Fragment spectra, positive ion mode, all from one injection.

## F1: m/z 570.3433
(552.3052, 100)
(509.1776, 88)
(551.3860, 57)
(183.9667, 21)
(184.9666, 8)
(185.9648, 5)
Tentative composition C30H51NO7P+. What was isolated is the M+2 isotope of that ion. It comes off at 907 s.

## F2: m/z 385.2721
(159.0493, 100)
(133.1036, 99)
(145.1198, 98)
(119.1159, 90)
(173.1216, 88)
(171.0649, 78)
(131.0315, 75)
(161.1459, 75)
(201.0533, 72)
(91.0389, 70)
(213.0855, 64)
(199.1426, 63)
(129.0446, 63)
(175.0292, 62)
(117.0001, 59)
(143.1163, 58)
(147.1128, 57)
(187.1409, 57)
Ion formula C25H37O3+; adduct and structure open. A better scan would help confirm this. Much of the strong signal is not assigned to this ion. It comes off at 889 s.

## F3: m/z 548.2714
(407.2549, 100)
(505.2318, 92) [C25H39NaO7P+ (C2H5N lost)]
(385.2730, 89) [C25H37O3+ (C2H7NNaO4P lost)]
(164.0079, 74) [C2H8NNaO4P+]
(120.9659, 65)
(145.9973, 10) [C2H6NNaO3P+]
(425.2652, 6)
(195.0025, 5) [C3H9NaO6P+]
(487.2184, 4)
Tentatively the lipid LPE 22:6 (C27H44NO7P, [M+Na]+). It comes off at 888 s.

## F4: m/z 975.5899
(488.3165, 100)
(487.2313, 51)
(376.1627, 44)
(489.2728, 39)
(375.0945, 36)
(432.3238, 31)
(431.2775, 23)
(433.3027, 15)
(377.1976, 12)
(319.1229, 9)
Tentative composition C58H87O8P2+. What was isolated is the M+2 isotope of that ion. It comes off at 936 s.

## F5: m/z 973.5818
(487.2930, 100) [C22H49O7P2+]
(375.1935, 62)
(431.1932, 47)
(973.5858, 16) [C58H87O8P2+ (precursor)]
(954.9773, 10)
(955.7582, 7)
Tentative composition C58H87O8P2+. A better scan would help confirm this. It comes off at 940 s.

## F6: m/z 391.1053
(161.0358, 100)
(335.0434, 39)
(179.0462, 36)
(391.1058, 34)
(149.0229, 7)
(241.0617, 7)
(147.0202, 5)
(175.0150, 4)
Likely metal adduct ion. It comes off at 910 s.

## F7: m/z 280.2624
(280.2626, 100) [C18H34NO+ (precursor)]
(263.2363, 83) [C18H31O+ (NH3 lost)]
(245.2256, 70) [C18H29+ (H2O + NH3 lost)]
(109.1009, 19) [C8H13+ (C10H21NO lost)]
(95.0854, 19) [C7H11+ (C11H23NO lost)]
(123.1165, 13) [C9H15+ (C9H19NO lost)]
(149.1321, 10) [C11H17+ (C7H17NO lost)]
(165.1633, 10) [C12H21+ (C6H13NO lost)]
(163.1477, 10) [C12H19+ (C6H15NO lost)]
(161.1320, 10)
(179.1790, 9) [C13H23+ (C5H11NO lost)]
(133.1008, 9) [C10H13+ (C8H21NO lost)]
(121.1008, 9) [C9H13+ (C9H21NO lost)]
(114.0911, 9) [C6H12NO+ (C12H22 lost)]
(135.1165, 9) [C10H15+ (C8H19NO lost)]
(97.1010, 9) [C7H13+ (C11H21NO lost)]
(147.1165, 9) [C11H15+ (C7H19NO lost)]
(128.1066, 8) [C7H14NO+ (C11H20 lost)]
Likely the lipid FA 18:2 amide (C18H33NO, [M+H]+). It comes off at 920 s.

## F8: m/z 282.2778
(282.2784, 100) [C18H36NO+ (precursor)]
(247.2413, 37) [C18H31+ (H2O + NH3 lost)]
(265.2519, 32) [C18H33O+ (NH3 lost)]
(97.1010, 15) [C7H13+ (C11H23NO lost)]
(135.1165, 14) [C10H15+ (C8H21NO lost)]
(114.0911, 12) [C6H12NO+ (C12H24 lost)]
(149.1321, 12) [C11H17+ (C7H19NO lost)]
(111.1166, 11) [C8H15+ (C10H21NO lost)]
(95.0853, 11) [C7H11+ (C11H25NO lost)]
(128.1066, 10) [C7H14NO+ (C11H22 lost)]
(109.1009, 9) [C8H13+ (C10H23NO lost)]
(121.1009, 9) [C9H13+ (C9H23NO lost)]
(163.1477, 8)
(100.0755, 7) [C5H10NO+ (C13H26 lost)]
(142.1222, 7) [C8H16NO+ (C10H20 lost)]
(111.0802, 7) [C7H11O+ (C11H25N lost)]
(123.1165, 6) [C9H15+ (C9H21NO lost)]
(125.0958, 6) [C8H13O+ (C10H23N lost)]
Tentatively the lipid FA 18:1 amide (C18H35NO, [M+H]+). It comes off at 909 s.

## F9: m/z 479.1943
(273.0281, 100) [C7H15O7P2+]
(117.0097, 91)
(127.0152, 86) [C2H8O4P+]
(147.0201, 58) [C5H8O3P+]
(179.0462, 41) [C6H12O4P+]
(243.0174, 32) [C6H13O6P2+]
(209.0567, 26) [C7H14O5P+]
(353.1868, 20) [C19H30O4P+ (C2H7O4P lost)]
(165.0307, 16) [C5H10O4P+]
(227.0673, 15)
(211.0512, 13) [C10H12O3P+]
(323.1761, 13) [C18H28O3P+ (C3H9O5P lost)]
(195.0410, 13) [C6H12O5P+]
(338.2760, 12)
(479.1931, 11) [C21H37O8P2+ (precursor)]
(159.0201, 7) [C6H8O3P+]
(206.9811, 7) [C2H9O7P2+]
(267.1137, 5) [C14H20O3P+]
C21H37O8P2+; most likely C21H36O8P2 as [M+H]+. No structure assigned. It comes off at 940 s.
Chance of each structure for C21H36O8P2 [M+H]+: 0.13 COP(=O)(OC)OCC1(CO)COP(Oc2ccc(C(C)(C)C)cc2C(C)(C)C)OC1 (in silico); 0.87 none of these

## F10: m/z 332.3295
(332.3305, 100) [C23H42N+ (precursor)]
(240.2681, 28) [C16H34N+ (C7H8 lost)]
(91.0541, 18) [C7H7+]
[M]+ of C23H42N; a weak lead is Benzyl-dimethyl-tetradecylammonium, CCCCCCCCCCCCCC[N+](C)(C)Cc1ccccc1 or something close to it. Class: Benzene and substituted derivatives. It comes off at 941 s.
Chance of each structure for C23H42N [M]+: 0.65 Benzyl-dimethyl-tetradecylammonium, CCCCCCCCCCCCCC[N+](C)(C)Cc1ccccc1; 0.35 none of these

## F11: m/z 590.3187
(531.2464, 100) [C27H41NaO7P+ (C3H9N lost)]
(104.1067, 61) [C5H14NO+]
(146.9812, 14) [C2H5NaO4P+]
(407.2544, 5)
Tentatively the lipid LPC 22:6 (C30H50NO7P, [M+Na]+). It comes off at 908 s.

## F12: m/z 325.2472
(213.1590, 100) [C11H21N2O2+ (C7H12O lost)]
(101.0343, 82) [C3H5N2O2+]
(95.0852, 81) [C7H11+]
(109.1009, 55) [C8H13+]
(121.1004, 47) [C9H13+]
(135.1164, 37) [C10H15+ (C8H18N2O3 lost)]
(97.1008, 37) [C7H13+]
(123.1165, 34) [C9H15+]
(107.0853, 28) [C8H11+]
(93.0696, 24) [C7H9+]
(271.2269, 24) [C16H31O3+ (C2H2N2 lost)]
(133.1008, 22) [C10H13+ (C8H20N2O3 lost)]
(105.0695, 21) [C8H9+]
(112.1117, 20) [C7H14N+]
(137.1318, 20) [C10H17+ (C8H16N2O3 lost)]
(111.1164, 20) [C8H15+]
(125.0957, 19) [C8H13O+]
(307.2071, 17)
Tentative composition C18H33N2O3+. It comes off at 923 s.

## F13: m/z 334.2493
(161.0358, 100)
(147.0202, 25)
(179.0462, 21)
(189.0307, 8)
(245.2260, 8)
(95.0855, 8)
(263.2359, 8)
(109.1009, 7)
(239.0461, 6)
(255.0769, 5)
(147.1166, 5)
Small ions: 109.1009 C8H13+, 95.0855 C7H11+. No formula scored well. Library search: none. It comes off at 917 s.

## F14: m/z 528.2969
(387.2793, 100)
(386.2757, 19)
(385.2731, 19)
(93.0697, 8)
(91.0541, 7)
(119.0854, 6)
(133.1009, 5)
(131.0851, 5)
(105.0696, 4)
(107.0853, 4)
Neutral losses: C2H8NO4P to 387.2793. Small ions: 119.0854 C9H11+, 93.0697 C7H9+, 91.0541 C7H7+. No formula scored well. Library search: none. It comes off at 886 s.

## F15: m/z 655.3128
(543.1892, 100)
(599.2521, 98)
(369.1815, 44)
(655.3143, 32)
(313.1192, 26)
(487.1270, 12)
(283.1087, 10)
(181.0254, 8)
Neutral losses: C4H8 to 599.2521. Ranked ion formulas (unconfirmed): C40H44N2NaO5+ 0.27. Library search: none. It comes off at 913 s.

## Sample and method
Source: Mus musculus
Mass spectrometer: LTQ Orbitrap Velos
Strain: C57BL/6J
Method: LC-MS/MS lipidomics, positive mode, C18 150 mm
Treatment: West Nile virus E218A mutant
Extract: MPLEx chloroform/methanol, lipid phase
Time: 2 days
Material: brain cortex
Title: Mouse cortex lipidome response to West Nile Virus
Tags: omics, lipidomics, WNV
